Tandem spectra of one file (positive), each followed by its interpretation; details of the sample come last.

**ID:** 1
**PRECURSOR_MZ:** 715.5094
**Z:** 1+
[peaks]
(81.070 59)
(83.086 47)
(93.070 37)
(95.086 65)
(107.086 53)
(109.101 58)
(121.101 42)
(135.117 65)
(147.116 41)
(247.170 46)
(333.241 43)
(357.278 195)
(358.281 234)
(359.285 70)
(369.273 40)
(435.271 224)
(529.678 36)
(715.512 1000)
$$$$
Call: Fragments with one fitting formula: 109.101 C8H13+, 107.086 C8H11+, 95.086 C7H11+, 93.070 C7H9+, 83.086 C6H11+, 81.070 C6H9+. It comes off at 12.8 min.

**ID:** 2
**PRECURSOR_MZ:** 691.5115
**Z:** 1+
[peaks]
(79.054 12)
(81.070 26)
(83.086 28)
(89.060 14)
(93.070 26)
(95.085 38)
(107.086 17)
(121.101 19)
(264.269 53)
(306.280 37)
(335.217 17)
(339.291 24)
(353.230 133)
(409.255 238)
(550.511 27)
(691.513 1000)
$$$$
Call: Fragments with one fitting formula: 107.086 C8H11+, 95.085 C7H11+, 93.070 C7H9+, 89.060 C4H9O2+, 83.086 C6H11+, 81.070 C6H9+, 79.054 C6H7+. It comes off at 12.8 min.

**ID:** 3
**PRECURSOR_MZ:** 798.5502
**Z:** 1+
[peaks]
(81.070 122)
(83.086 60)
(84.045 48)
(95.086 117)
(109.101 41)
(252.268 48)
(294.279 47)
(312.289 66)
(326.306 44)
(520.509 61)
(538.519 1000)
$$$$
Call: Likely the lipid PI-Cer 34:0;O3 (C40H80NO12P, [M+H]+). Estimated probability 0.71. It comes off at 12.8 min.
Fragment ions: m/z 81.070 C6H9+; m/z 83.086 C6H11+; m/z 84.045 C4H6NO+; m/z 95.086 C7H11+; m/z 109.101 C8H13+; m/z 252.268 C17H34N+; m/z 294.279 C19H36NO+; m/z 312.289 C19H38NO2+; m/z 326.306 C20H40NO2+; m/z 520.509 C34H66NO2+; m/z 538.519 C34H68NO3+

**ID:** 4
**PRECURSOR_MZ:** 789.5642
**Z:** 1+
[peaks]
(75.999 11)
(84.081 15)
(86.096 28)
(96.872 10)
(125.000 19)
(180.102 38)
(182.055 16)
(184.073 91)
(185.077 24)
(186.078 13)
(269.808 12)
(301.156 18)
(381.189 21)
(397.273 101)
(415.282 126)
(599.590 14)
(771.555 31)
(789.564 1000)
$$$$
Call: Losses from the precursor: H2O to 771.555. Fragments with one fitting formula: 86.096 C5H12N+, 84.081 C5H10N+. It comes off at 12.8 min.

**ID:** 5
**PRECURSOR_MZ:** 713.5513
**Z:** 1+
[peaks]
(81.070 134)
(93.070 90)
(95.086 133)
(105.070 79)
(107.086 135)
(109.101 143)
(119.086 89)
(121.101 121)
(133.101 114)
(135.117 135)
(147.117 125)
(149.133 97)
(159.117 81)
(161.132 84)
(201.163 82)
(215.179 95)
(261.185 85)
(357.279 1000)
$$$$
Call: Possibly a dimer of the ion at 357.279. Ranked ion formulas (unconfirmed): C48H73O4+, score 0.68. The first would be C48H72O4 as [M+H]+. Assuming C48H73O4+: assigned ions: 357.279 C24H37O2+, 261.185 C17H25O2+, 215.179 C16H23+, 201.163 C15H21+, 161.132 C12H17+, 159.117 C12H15+, 149.133 C11H17+, 147.117 C11H15+, 133.101 C10H13+, 119.086 C9H11+, 109.101 C8H13+, 107.086 C8H11+, 105.070 C8H9+, 95.086 C7H11+, 93.070 C7H9+, 81.070 C6H9+. It comes off at 12.8 min.

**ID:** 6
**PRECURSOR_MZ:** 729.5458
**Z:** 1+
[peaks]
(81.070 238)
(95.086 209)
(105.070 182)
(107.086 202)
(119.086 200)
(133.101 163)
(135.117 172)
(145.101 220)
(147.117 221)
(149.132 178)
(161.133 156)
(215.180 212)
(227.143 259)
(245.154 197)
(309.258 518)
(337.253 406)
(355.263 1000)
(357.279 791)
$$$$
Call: Ranked ion formulas (unconfirmed): C48H73O5+, score 0.72; C41H78O8P+, score 0.11. The first would be C48H72O5 as [M+H]+. Assuming C48H73O5+: main product ions: 357.279 C24H37O2+, 355.263 C24H35O2+, 337.253 C24H33O+, 309.258 C23H33+, 245.154 C16H21O2+, 227.143 C16H19O+, 215.180 C16H23+, 161.133 C12H17+, 149.132 C11H17+, 147.117 C11H15+, 145.101 C11H13+, 133.101 C10H13+, 119.086 C9H11+, 107.086 C8H11+, 105.070 C8H9+, 95.086 C7H11+, 81.070 C6H9+. It comes off at 12.9 min.

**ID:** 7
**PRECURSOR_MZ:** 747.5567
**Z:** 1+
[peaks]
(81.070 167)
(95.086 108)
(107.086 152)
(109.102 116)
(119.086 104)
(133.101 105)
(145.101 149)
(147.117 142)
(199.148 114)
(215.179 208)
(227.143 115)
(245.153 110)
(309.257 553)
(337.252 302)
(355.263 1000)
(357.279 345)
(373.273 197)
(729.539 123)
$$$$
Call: Ranked ion formulas (unconfirmed): C48H75O6+, score 0.70; C40H81N2O6P2+, score 0.24. The first would be C48H74O6 as [M+H]+. Assuming C48H75O6+: main product ions: 373.273 C24H37O3+, 357.279 C24H37O2+, 355.263 C24H35O2+, 337.252 C24H33O+, 309.257 C23H33+, 245.153 C16H21O2+, 227.143 C16H19O+, 215.179 C16H23+, 199.148 C15H19+, 147.117 C11H15+, 145.101 C11H13+, 133.101 C10H13+, 119.086 C9H11+, 109.102 C8H13+, 107.086 C8H11+, 95.086 C7H11+, 81.070 C6H9+. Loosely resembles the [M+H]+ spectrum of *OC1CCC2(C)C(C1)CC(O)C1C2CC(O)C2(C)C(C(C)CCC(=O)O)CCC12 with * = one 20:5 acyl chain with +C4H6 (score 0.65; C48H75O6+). It comes off at 12.9 min.

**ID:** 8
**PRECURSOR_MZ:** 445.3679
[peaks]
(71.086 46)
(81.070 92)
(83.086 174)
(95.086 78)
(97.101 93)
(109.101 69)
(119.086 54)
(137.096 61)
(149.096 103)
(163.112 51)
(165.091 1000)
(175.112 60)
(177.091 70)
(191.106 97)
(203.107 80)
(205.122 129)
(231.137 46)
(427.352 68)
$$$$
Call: Likely formula C29H48O3 ([M+H]+, ion C29H49O3+). Class: Prenol lipids. Estimated probability 0.72. It comes off at 13.0 min.
Fragment ions: m/z 71.086 C5H11+; m/z 81.070 C6H9+; m/z 83.086 C6H11+; m/z 95.086 C7H11+; m/z 97.101 C7H13+; m/z 109.101 C8H13+; m/z 119.086 C9H11+; m/z 137.096 C9H13O+; m/z 149.096 C10H13O+; m/z 163.112 C11H15O+; m/z 165.091 C10H13O2+; m/z 175.112 C12H15O+; m/z 177.091 C11H13O2+; m/z 203.107 C13H15O2+; m/z 205.122 C13H17O2+; m/z 231.137 C15H19O2+
Chance of each structure for C29H48O3 [M+H]+: Cc1c(C)c2c(c(C)c1O)CC(=O)C(C)(CCCC(C)CCCC(C)CCCC(C)C)O2 0.09; Cc1c(C)c2c(c(C)c1O)CCC(C)(CCCC(C)CCCC(C)CCCC1(C)CO1)O2 (in silico) 0.07; Cc1c(C)c2c(c(C)c1O)CCC(C)(CCCC(C)CCCC(C)CCC1OC1(C)C)O2 (in silico) 0.03; not listed 0.81

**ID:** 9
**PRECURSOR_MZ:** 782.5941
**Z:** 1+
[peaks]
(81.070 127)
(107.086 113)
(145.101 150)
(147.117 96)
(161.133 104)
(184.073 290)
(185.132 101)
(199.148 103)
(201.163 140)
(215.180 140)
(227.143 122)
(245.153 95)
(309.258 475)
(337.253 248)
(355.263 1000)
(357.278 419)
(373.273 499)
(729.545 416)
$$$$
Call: Likely formula C48H76O7 ([M+NH4]+, ion C48H80NO7+). Estimated probability 0.72. It comes off at 13.0 min.
Fragment ions: m/z 81.070 C6H9+; m/z 107.086 C8H11+; m/z 145.101 C11H13+; m/z 147.117 C11H15+; m/z 161.133 C12H17+; m/z 184.073 C9H12O4+•; m/z 185.132 C14H17+; m/z 199.148 C15H19+; m/z 201.163 C15H21+; m/z 215.180 C16H23+; m/z 227.143 C16H19O+; m/z 245.153 C16H21O2+; m/z 309.258 C23H33+; m/z 337.253 C24H33O+; m/z 355.263 C24H35O2+; m/z 373.273 C24H37O3+; m/z 729.545 C48H73O5+
Chance of each structure for C48H76O7 [M+NH4]+: CC(CCC(=O)OC1CCC2(C)C(CCC3C2CC(O)C2(C)C(C(C)CCC(=O)O)CCC32)C1)C1CCC2C3CCC4CC(O)CCC4(C)C3CC(=O)C12C 0.18; CC(CCC(=O)OC1CCC2(C)C(C1)CC(O)C1C2CCC2(C)C(C(C)CCC(=O)O)CCC12)C1CCC2C3C(=O)CC4CC(O)CCC4(C)C3CCC12C 0.06; not listed 0.76

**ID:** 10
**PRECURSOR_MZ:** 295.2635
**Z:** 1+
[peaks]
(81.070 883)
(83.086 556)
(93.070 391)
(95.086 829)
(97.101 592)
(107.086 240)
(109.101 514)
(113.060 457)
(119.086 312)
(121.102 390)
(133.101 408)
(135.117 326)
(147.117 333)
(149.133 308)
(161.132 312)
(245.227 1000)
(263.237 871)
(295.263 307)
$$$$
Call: Tentatively the lipid FA 18:1;O methyl ester (C19H36O3, [M+H-H2O]+). Estimated probability 0.64. It comes off at 13.0 min.
Fragment ions: m/z 81.070 C6H9+; m/z 83.086 C6H11+; m/z 93.070 C7H9+; m/z 95.086 C7H11+; m/z 97.101 C7H13+; m/z 107.086 C8H11+; m/z 109.101 C8H13+; m/z 113.060 C6H9O2+; m/z 119.086 C9H11+; m/z 133.101 C10H13+; m/z 147.117 C11H15+; m/z 149.133 C11H17+; m/z 161.132 C12H17+; m/z 245.227 C18H29+; m/z 263.237 C18H31O+; m/z 295.263 precursor

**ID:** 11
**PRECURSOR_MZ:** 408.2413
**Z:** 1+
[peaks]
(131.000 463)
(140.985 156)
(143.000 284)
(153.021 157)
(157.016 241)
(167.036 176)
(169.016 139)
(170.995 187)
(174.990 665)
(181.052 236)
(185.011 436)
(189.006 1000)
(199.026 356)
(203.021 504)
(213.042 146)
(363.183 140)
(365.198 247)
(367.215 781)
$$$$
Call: Losses from the precursor: C2H7N to 363.183. It comes off at 13.0 min.

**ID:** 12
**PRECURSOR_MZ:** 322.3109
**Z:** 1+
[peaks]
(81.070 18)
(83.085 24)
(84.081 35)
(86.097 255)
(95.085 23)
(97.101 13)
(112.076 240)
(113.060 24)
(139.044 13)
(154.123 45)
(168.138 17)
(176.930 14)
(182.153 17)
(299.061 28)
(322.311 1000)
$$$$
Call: Tentatively the lipid FA 16:1 amide of piperidine (C21H39NO, [M+H]+). Estimated probability 0.65. It comes off at 13.1 min.
Fragment ions: m/z 81.070 C6H9+; m/z 83.085 C6H11+; m/z 84.081 C5H10N+; m/z 86.097 C5H12N+; m/z 95.085 C7H11+; m/z 97.101 C7H13+; m/z 112.076 C6H10NO+; m/z 154.123 C9H16NO+; m/z 168.138 C10H18NO+; m/z 182.153 C11H20NO+; m/z 322.311 precursor

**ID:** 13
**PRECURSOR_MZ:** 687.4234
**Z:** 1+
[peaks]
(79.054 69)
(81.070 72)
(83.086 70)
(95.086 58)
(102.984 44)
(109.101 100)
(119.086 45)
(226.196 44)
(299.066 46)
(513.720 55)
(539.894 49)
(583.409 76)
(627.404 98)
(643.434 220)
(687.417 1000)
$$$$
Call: Losses from the precursor: CO2 to 643.434. Fragments with one fitting formula: 119.086 C9H11+, 109.101 C8H13+, 95.086 C7H11+, 83.086 C6H11+, 81.070 C6H9+, 79.054 C6H7+. It comes off at 13.1 min.

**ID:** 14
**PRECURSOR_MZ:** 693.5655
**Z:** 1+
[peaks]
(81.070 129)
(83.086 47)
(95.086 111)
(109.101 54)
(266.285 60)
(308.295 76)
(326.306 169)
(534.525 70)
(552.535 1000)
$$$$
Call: Fragments with one fitting formula: 109.101 C8H13+, 95.086 C7H11+, 81.070 C6H9+. It comes off at 13.1 min.

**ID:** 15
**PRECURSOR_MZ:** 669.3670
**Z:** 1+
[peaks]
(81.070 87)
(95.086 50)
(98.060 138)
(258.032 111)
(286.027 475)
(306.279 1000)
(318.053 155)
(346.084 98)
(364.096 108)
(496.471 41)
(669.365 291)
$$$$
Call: Fragments with one fitting formula: 98.060 C5H8NO+, 95.086 C7H11+, 81.070 C6H9+. It comes off at 13.1 min.

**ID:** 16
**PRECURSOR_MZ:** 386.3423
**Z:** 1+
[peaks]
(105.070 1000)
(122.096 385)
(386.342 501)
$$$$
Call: Tentatively the lipid FA 18:1 amide of phenethylamine (C26H43NO, [M+H]+). Estimated probability 0.54. It comes off at 13.1 min.
Fragment ions: m/z 105.070 C8H9+; m/z 122.096 C8H12N+; m/z 386.342 precursor

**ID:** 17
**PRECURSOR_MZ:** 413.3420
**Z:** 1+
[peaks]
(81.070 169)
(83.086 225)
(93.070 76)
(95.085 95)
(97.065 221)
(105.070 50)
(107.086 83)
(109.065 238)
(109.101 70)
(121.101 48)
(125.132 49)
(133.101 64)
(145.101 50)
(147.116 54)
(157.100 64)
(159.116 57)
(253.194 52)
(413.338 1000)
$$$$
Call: Ranked ion formulas (unconfirmed): C28H45O2+, score 0.84. Assuming C28H45O2+: fragments: 159.116 C12H15+, 147.116 C11H15+, 145.101 C11H13+, 133.101 C10H13+, 125.132 C9H17+, 109.101 C8H13+, 109.065 C7H9O+, 107.086 C8H11+, 105.070 C8H9+, 97.065 C6H9O+, 95.085 C7H11+, 93.070 C7H9+, 83.086 C6H11+, 81.070 C6H9+. It comes off at 13.2 min.

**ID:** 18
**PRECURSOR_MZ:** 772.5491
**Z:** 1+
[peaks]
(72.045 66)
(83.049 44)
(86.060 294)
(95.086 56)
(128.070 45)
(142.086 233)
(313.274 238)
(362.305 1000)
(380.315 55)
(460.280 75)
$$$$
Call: Fragments with one fitting formula: 142.086 C7H12NO2+, 95.086 C7H11+, 86.060 C4H8NO+, 72.045 C3H6NO+. It comes off at 13.2 min.

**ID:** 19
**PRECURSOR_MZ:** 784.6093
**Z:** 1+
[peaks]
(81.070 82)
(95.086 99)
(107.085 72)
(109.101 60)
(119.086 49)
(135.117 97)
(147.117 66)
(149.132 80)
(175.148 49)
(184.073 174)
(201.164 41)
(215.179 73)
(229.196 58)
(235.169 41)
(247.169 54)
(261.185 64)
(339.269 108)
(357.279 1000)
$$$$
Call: Tentatively CC(CCC(=O)O)C1CCC2C3C(O)CC4CC(OC(=O)CCC(C)C5CCC6C7CCC8CC(O)CCC8(C)C7CC(O)C56C)CCC4(C)C3CCC12C or a related isomer (C48H78O7, [M+NH4]+). This ion alone may not settle the call. Estimated probability 0.59. It comes off at 13.2 min.
Fragment ions: m/z 81.070 C6H9+; m/z 95.086 C7H11+; m/z 107.085 C8H11+; m/z 109.101 C8H13+; m/z 119.086 C9H11+; m/z 147.117 C11H15+; m/z 149.132 C11H17+; m/z 175.148 C13H19+; m/z 184.073 C9H12O4+•; m/z 201.164 C15H21+; m/z 215.179 C16H23+; m/z 229.196 C17H25+; m/z 235.169 C15H23O2+; m/z 247.169 C16H23O2+; m/z 261.185 C17H25O2+; m/z 339.269 C24H35O+; m/z 357.279 C24H37O2+

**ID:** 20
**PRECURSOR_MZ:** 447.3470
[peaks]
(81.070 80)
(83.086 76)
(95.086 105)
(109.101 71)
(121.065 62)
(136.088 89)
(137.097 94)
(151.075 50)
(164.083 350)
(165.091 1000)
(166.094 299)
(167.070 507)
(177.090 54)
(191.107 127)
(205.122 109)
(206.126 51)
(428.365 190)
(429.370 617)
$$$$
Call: Likely formula C28H46O4 ([M+H]+, ion C28H47O4+). Estimated probability 0.75. It comes off at 13.3 min.
Fragment ions: m/z 81.070 C6H9+; m/z 83.086 C6H11+; m/z 95.086 C7H11+; m/z 109.101 C8H13+; m/z 121.065 C8H9O+; m/z 137.097 C9H13O+; m/z 151.075 C9H11O2+; m/z 164.083 C10H12O2+•; m/z 165.091 C10H13O2+; m/z 167.070 C9H11O3+; m/z 177.090 C11H13O2+; m/z 191.107 C12H15O2+; m/z 205.122 C13H17O2+
Chance of each structure for C28H46O4 [M+H]+: Cc1c(C)c2c(c(C)c1O)CCC(C)(CCC(C)CCCC(C)CCCC(C)C(=O)O)O2 (in silico) 0.07; Cc1c(C)c2c(c(C)c1OCCCC(=O)O)CCC(C)(CCCC(C)CCCC(C)C)O2 0.04; CCC(Oc1c(C)c(C)c2c(c1C)CCC(C)(CCCC(C)CCCC(C)C)O2)C(=O)O 0.03; not listed 0.86

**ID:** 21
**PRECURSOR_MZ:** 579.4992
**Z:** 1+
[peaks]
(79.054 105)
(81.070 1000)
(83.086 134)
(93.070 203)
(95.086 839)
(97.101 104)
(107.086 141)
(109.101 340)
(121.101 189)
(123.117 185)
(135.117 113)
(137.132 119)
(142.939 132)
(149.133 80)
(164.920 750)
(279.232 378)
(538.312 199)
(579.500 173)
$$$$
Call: Best ion formula, uncertain: C36H67O5+. Estimated probability 0.53. It comes off at 13.3 min.
Fragment ions: m/z 79.054 C6H7+; m/z 81.070 C6H9+; m/z 83.086 C6H11+; m/z 93.070 C7H9+; m/z 95.086 C7H11+; m/z 97.101 C7H13+; m/z 107.086 C8H11+; m/z 109.101 C8H13+; m/z 123.117 C9H15+; m/z 137.132 C10H17+; m/z 149.133 C11H17+; m/z 279.232 C18H31O2+; m/z 579.500 precursor

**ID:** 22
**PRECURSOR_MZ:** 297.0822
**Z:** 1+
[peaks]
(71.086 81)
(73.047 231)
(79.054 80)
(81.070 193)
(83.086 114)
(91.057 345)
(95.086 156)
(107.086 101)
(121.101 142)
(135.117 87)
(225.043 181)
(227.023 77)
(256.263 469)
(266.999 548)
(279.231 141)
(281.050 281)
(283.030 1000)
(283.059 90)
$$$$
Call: Likely iron adduct ion: FeC10H25O4S+. Estimated probability 0.68. It comes off at 13.4 min.

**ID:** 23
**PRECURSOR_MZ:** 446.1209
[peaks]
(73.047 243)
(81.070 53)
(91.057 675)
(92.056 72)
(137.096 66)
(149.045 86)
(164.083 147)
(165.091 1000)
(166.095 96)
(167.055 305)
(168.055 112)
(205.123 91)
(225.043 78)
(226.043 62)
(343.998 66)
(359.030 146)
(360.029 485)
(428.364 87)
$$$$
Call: Fragments with one fitting formula: 168.055 C10H6N3+, 149.045 C5H9O5+, 137.096 C9H13O+, 81.070 C6H9+. It comes off at 13.4 min.

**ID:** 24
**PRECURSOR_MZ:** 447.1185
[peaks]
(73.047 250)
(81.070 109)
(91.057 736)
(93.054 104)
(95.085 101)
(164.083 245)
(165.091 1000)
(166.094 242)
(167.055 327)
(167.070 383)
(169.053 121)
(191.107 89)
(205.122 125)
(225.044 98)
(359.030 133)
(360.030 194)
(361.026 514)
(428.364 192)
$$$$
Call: Fragments with one fitting formula: 167.070 C9H11O3+, 95.085 C7H11+, 93.054 C3H9O3+, 81.070 C6H9+. Ranked ion formulas (unconfirmed): C16H23N4O9S+, score 0.22. It comes off at 13.4 min.

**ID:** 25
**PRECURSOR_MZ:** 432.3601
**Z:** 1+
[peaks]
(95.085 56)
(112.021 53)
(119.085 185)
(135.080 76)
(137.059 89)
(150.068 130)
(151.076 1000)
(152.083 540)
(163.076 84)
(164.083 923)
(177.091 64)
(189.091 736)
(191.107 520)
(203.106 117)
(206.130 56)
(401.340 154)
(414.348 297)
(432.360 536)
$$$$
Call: Losses from the precursor: H2O to 414.348. Ranked ion formulas (unconfirmed): C26H46N3O2+, score 0.52. The first would be C26H45N3O2 as [M+H]+. Assuming C26H46N3O2+: fragment formulas: 414.348 C26H44N3O+, 203.106 C13H15O2+, 191.107 C12H15O2+, 189.091 C12H13O2+, 177.091 C11H13O2+, 163.076 C10H11O2+, 151.076 C9H11O2+, 137.059 C8H9O2+, 135.080 C9H11O+, 119.085 C9H11+, 95.085 C7H11+. It comes off at 13.5 min.

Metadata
Organisms in the study include: Homo sapiens, Solanum lycopersicum
MS platform: Q Exactive
Method: C18-polar chromatography, positive mode, Q Exactive
Group: mixture percent fecal 1_fecal 2_tomato_serum: 50_50_0_0
Material: mixture of extracts
Extract: 70/30 methanol/water, SPE
Title: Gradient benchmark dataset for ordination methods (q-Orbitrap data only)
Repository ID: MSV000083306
